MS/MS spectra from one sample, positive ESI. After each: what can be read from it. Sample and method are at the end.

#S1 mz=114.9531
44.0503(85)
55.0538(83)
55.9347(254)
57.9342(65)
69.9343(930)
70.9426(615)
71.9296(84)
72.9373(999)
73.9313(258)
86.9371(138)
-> Likely inorganic or metal-containing ion. Estimated probability 0.80.

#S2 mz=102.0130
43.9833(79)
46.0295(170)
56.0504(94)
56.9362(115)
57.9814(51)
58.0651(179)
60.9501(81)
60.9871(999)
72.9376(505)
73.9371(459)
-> Likely inorganic or metal-containing ion. Estimated probability 0.80.

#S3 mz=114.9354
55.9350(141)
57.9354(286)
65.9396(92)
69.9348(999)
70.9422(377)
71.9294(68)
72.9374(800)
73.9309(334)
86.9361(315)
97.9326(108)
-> Likely inorganic or metal-containing ion. Estimated probability 0.80.

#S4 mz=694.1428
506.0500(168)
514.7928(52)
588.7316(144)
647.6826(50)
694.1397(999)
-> Likely inorganic or metal-containing ion. Estimated probability 0.65.

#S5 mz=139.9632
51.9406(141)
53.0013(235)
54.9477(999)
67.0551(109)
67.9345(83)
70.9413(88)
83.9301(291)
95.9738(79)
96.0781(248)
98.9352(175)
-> Likely inorganic or metal-containing ion. Estimated probability 0.80.

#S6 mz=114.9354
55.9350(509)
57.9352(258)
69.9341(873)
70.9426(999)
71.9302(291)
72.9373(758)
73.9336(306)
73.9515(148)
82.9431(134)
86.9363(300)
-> Likely inorganic or metal-containing ion. Estimated probability 0.80.

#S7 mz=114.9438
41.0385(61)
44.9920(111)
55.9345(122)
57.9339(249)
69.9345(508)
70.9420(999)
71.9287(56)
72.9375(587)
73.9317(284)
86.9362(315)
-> Likely inorganic or metal-containing ion. Estimated probability 0.80.

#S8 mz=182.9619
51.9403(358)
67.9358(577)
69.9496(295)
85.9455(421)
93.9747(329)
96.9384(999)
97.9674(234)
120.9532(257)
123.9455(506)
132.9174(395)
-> Likely inorganic or metal-containing ion. Estimated probability 0.65.

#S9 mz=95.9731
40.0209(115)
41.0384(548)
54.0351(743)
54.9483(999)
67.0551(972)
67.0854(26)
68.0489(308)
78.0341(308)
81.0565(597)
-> Formula: undetermined. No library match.

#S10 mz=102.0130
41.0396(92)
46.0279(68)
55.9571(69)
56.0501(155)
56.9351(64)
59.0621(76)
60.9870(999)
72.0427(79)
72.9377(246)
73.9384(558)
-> Likely inorganic or metal-containing ion. Estimated probability 0.80.

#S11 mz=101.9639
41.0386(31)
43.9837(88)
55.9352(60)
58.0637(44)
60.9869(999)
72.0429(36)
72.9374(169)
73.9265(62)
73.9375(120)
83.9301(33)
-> Likely inorganic or metal-containing ion. Estimated probability 0.80.

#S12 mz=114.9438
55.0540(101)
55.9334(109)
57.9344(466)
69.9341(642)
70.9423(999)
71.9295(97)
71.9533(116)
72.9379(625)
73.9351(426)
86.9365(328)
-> Likely inorganic or metal-containing ion. Estimated probability 0.80.

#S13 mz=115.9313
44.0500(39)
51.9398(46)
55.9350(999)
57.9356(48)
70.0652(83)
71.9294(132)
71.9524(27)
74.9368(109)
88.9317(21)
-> Likely inorganic or metal-containing ion. Estimated probability 0.80.

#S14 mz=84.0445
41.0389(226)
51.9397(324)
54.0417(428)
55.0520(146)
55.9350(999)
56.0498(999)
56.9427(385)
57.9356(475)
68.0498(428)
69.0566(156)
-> Best ion formula, uncertain: C4H6NO+. The call may need more than this one scan. Some main peaks are unassigned, so the spectrum may be mixed.

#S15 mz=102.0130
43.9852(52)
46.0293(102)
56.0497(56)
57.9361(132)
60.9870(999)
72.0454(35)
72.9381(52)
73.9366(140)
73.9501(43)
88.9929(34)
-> Likely inorganic or metal-containing ion. Estimated probability 0.80.

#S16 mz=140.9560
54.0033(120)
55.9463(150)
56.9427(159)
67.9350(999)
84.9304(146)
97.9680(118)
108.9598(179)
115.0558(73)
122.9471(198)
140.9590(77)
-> Likely inorganic or metal-containing ion. Estimated probability 0.80.

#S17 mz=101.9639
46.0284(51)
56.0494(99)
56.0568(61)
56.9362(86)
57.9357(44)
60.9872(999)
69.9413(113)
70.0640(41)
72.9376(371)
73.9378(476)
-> Likely inorganic or metal-containing ion. Estimated probability 0.80.

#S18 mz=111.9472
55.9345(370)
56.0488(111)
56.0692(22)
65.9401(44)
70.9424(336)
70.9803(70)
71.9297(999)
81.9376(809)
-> Likely inorganic or metal-containing ion. Estimated probability 0.80.

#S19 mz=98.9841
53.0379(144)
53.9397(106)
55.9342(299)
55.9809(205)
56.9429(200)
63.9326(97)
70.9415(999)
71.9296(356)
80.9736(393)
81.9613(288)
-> Likely inorganic or metal-containing ion. Estimated probability 0.80.

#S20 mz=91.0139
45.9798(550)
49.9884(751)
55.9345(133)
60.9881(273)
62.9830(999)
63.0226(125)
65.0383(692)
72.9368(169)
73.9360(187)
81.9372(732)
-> Likely inorganic or metal-containing ion. Estimated probability 0.80.

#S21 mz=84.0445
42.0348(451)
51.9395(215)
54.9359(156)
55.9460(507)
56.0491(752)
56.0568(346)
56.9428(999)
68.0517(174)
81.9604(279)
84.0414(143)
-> Neutral losses: CO to 56.0491, C2H2O to 42.0348. By mass alone: 56.0491 C3H6N+. Formula: undetermined. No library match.

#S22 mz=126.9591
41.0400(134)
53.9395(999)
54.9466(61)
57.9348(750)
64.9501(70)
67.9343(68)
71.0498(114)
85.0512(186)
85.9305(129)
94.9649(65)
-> Likely inorganic or metal-containing ion. Estimated probability 0.80.

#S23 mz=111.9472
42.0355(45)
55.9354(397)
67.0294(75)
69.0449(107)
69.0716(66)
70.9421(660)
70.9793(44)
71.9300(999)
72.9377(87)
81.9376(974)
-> Likely inorganic or metal-containing ion. Estimated probability 0.80.

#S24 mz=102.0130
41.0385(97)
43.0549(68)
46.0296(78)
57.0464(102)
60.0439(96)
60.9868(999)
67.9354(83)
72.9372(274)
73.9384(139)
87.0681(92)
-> Likely inorganic or metal-containing ion. Estimated probability 0.80.

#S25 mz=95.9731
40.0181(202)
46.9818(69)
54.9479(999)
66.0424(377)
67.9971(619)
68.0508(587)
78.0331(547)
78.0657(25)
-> Likely inorganic or metal-containing ion. A better scan would help confirm this. Estimated probability 0.78.

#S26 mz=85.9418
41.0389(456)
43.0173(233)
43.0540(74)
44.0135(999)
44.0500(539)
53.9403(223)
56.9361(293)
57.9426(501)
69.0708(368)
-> Formula: undetermined. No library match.

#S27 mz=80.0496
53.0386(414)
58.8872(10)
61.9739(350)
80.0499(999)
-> Best ion formula, uncertain: C5H6N+. Estimated probability 0.54.
Peaks:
- 80.0499 = C5H6N+ (precursor)
- 53.0386 = C4H5+ (loss of HCN)

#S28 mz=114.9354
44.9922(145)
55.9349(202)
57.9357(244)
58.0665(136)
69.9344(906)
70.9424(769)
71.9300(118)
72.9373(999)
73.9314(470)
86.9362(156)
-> Likely inorganic or metal-containing ion. Estimated probability 0.80.

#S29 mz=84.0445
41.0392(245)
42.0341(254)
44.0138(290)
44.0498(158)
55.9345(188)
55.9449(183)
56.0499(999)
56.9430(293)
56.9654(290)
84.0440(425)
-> Best ion formula, uncertain: C4H6NO+. The call may need more than this one scan. Estimated probability 0.84.
Peaks:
- 84.0440 = C4H6NO+ (precursor)
- 56.0499 = C3H6N+ (loss of CO)
- 44.0138 = CH2NO+ (loss of C3H4)
- 42.0341 = C2H4N+ (loss of C2H2O)
- 41.0392 = C3H5+ (loss of HNCO)

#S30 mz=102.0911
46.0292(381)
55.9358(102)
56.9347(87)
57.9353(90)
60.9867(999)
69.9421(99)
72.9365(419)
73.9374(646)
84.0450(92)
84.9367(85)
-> Best ion formula, uncertain: C5H12NO+. The call may need more than this one scan. Some main peaks are unassigned, so the spectrum may be mixed.

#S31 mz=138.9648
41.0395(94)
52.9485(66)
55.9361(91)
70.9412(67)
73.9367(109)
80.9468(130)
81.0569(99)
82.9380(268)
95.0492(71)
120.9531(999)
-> Likely inorganic or metal-containing ion. Estimated probability 0.65.

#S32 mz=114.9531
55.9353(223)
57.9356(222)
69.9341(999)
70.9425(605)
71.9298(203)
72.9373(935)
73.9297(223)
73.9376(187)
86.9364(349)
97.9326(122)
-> Likely inorganic or metal-containing ion. Estimated probability 0.80.

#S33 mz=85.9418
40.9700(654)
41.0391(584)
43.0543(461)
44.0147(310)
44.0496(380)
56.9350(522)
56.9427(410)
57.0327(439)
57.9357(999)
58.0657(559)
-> Formula: undetermined. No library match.

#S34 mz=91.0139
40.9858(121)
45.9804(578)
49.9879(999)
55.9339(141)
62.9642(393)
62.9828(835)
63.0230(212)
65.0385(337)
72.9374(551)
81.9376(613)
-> Likely inorganic or metal-containing ion. Estimated probability 0.80.

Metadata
Organism: Homo sapiens
Acquired on: 6545 Q-TOF LC/MS
Dataset: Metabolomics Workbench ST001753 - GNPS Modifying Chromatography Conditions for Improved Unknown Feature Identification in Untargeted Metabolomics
